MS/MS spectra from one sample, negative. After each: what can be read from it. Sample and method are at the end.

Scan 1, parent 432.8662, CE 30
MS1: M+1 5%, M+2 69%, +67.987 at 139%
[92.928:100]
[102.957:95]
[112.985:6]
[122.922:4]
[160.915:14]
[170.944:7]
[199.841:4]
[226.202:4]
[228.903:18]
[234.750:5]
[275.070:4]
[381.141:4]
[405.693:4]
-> Reads as inorganic or metal-containing ion. Elutes at 16.8 min.

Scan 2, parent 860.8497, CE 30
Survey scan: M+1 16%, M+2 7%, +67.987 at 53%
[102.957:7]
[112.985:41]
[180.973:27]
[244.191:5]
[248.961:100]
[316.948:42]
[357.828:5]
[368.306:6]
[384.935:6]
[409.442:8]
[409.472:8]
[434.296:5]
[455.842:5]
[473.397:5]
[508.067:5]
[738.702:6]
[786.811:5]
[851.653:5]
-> Reads as salt cluster ion (C13H9O22F6Na10-). Elutes at 16.8 min.

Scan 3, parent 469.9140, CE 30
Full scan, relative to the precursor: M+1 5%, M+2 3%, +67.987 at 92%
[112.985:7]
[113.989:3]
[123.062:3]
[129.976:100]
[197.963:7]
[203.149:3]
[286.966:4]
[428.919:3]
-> Reads as salt cluster ion (C6NO9F9Na3-). Elutes at 16.8 min.

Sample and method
Source: Helicoverpa armigera
Instrument: Thermo Fusion Tribrid Orbitrap
Preparation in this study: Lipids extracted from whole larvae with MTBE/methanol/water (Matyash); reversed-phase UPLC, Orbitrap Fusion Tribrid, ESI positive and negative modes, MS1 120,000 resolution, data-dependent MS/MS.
Medium: artificial diet
Treatment: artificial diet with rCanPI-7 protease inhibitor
Time: late response (48 h)
Method: negative mode
Material: whole larvae
Dataset: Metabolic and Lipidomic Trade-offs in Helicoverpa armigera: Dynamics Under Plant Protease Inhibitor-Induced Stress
